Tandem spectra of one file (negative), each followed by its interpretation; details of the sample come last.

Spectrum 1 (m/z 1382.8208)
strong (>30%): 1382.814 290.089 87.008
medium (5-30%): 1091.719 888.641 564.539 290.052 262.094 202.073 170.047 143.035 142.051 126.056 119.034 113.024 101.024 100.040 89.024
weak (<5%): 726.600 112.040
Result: Fragment formulas: 290.089 C11H16NO8-, 143.035 C6H7O4-, 142.051 C6H8NO3-. Likely formula C67H121N3O26 ([M-H]-, ion C67H120N3O26-). Confidence 0.96. tR 8.9 min. Collision energy 25.
Structure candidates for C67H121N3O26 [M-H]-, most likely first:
GM2 d18:1/18:0, CCCCCCCCCCCCCC=CC(O)C(COC1OC(CO)C(OC2OC(CO)C(OC3OC(CO)C(O)C(O)C3NC(C)=O)C(OC3(C(=O)O)CC(O)C(NC(C)=O)C(C(O)C(O)CO)O3)C2O)C(O)C1O)NC(=O)CCCCCCCCCCCCCCCCC (30%)
GM2 d20:1/16:0, CCCCCCCCCCCCCCCC=CC(O)C(COC1OC(CO)C(OC2OC(CO)C(OC3OC(CO)C(O)C(O)C3NC(C)=O)C(OC3(C(=O)O)CC(O)C(NC(C)=O)C(C(O)C(O)CO)O3)C2O)C(O)C1O)NC(=O)CCCCCCCCCCCCCCC (22%)
none of these (48%)

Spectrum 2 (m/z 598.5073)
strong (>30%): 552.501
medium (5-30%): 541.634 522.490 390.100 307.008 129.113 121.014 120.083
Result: Mass differences fit CH2O2 to 552.501. Tentative composition C35H68NO6-. Confidence 0.90. tR 8.7 min. Collision energy 25.

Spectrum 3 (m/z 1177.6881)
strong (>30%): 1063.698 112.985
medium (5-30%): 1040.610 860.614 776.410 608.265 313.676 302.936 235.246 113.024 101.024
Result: The ion is C56H100F3N2O20-. This ion alone may not settle the call. tR 8.8 min. Collision energy 25.

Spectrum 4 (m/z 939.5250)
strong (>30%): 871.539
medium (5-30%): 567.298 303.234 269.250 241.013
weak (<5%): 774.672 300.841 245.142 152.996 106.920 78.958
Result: A weak lead: PI 37:4, C46H81O13P, [M-H+HCOONa]-. This ion alone may not settle the call. Confidence 0.56. tR 8.8 min. Collision energy 25.

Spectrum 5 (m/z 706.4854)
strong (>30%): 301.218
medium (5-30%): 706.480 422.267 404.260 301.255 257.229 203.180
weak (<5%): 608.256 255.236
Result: Fragment formulas: 301.218 C20H29O2-, 257.229 C19H29-. Tentative composition C40H69NO7P-. tR 8.9 min. Collision energy 25.

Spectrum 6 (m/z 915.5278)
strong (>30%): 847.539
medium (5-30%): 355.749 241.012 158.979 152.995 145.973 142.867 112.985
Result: Assigned ions: 158.979 CH3O9-, 152.995 C3H6O5P-. A weak lead: PI 36:5, C45H77O13P, [M+CH3COO]-. Confidence 0.61. tR 8.8 min. Collision energy 25.

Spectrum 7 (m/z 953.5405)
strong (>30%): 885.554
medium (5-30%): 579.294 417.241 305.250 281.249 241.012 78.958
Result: A weak lead: PI 38:4, C47H83O13P, [M-H+HCOONa]-. This ion alone may not settle the call. Confidence 0.56. tR 8.8 min. Collision energy 25.

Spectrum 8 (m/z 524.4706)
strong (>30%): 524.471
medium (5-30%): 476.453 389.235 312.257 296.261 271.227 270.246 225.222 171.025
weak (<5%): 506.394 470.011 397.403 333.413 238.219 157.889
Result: Tentative composition C32H62NO4-. This scan alone may not settle the call. tR 8.9 min. Collision energy 25.

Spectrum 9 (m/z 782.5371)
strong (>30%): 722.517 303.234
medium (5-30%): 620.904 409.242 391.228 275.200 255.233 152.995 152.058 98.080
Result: Peaks explained: 722.517 C41H73NO7P-, 391.228 C26H31O3-, 303.234 C20H31O2-, 255.233 C16H31O2-. Tentative composition C43H77NO9P-. Confidence 0.78. tR 8.7 min. Collision energy 25.

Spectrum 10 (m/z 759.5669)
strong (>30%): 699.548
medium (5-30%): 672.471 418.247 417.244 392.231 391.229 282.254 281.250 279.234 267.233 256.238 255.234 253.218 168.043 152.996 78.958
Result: Fragments: 699.548 C39H76N2O6P-, 281.250 C18H33O2-, 279.234 C18H31O2-, 267.233 C17H31O2-, 255.234 C16H31O2-, 168.043 C4H11NO4P-. Likely formula C40H79N2O6P ([M+HCOO]-, ion C41H80N2O8P-). Confidence 0.86. The spectrum may be mixed. tR 8.7 min. Collision energy 25.

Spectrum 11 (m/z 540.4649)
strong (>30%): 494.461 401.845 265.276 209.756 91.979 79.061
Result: Tentative composition C32H62NO5-. Some main peaks are unassigned, so the spectrum may be mixed. tR 8.8 min. Collision energy 25.

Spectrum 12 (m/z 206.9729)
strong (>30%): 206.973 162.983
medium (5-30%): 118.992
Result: Reads as inorganic or metal-containing ion. Confidence 0.80. tR 8.9 min. Collision energy 25.

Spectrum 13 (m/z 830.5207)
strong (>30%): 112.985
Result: Tentative composition C43H77NO12P-. This ion alone may not settle the call. Some main peaks are unassigned, so the spectrum may be mixed. tR 8.8 min. Collision energy 25.

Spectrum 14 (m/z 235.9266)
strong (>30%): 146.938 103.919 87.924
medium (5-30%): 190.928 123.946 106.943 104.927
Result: Reads as inorganic or metal-containing ion. Confidence 0.80. tR 8.8 min. Collision energy 25.

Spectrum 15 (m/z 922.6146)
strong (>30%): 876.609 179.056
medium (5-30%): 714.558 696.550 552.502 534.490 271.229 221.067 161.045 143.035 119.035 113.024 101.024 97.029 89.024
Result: Mass differences fit CH2O2 to 876.609. Tentative composition C47H88NO16-. Confidence 0.57. tR 8.9 min. Collision energy 25.

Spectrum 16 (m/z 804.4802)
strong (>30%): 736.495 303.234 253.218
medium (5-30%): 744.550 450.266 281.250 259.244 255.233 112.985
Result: Tentative composition C42H72NNaO10P-. This ion alone may not settle the call. Confidence 0.51. tR 8.7 min. Collision energy 25.

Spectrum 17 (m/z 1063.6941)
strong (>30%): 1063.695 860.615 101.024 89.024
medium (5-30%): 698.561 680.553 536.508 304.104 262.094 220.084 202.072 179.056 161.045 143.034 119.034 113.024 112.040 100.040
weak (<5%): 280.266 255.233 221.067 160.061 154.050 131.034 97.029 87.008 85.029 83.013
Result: Mass differences fit C8H13NO5 to 860.615. The ion is C54H99N2O18-. tR 8.8 min. Collision energy 25.

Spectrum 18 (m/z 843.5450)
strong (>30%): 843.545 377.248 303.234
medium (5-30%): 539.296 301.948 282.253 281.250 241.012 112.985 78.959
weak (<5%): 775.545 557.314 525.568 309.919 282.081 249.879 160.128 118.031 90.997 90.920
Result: The ion is C45H80O12P-. This scan alone may not settle the call. Confidence 0.96. tR 8.9 min. Collision energy 25.

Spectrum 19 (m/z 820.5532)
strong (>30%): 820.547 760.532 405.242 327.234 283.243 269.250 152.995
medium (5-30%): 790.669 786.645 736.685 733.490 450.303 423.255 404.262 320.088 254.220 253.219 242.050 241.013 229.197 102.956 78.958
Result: Mass differences fit C2H4O2 to 760.532. Tentative composition C46H79NO9P-. tR 8.8 min. Collision energy 25.

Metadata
Source: Homo sapiens
MS platform: ABI Sciex 6600 TripleTOF
Preparation in this study: Cells washed with PBS, extracted with cold methanol/acetonitrile (1:1), dried, redissolved in acetonitrile/water; HILIC (BEH Amide) with ammonium acetate/hydroxide and acetonitrile gradient; AB Sciex 6600 TripleTOF, positive and negative modes.
Sample: genotype: wild type; strain: PLC/PRF/5 (PLC) hepatocellular carcinoma cell line; material: Cultured cells; chromatography: HILIC; ACQUITY UPLC BEH Amide (100 x 2.1mm,1.7um)
Study: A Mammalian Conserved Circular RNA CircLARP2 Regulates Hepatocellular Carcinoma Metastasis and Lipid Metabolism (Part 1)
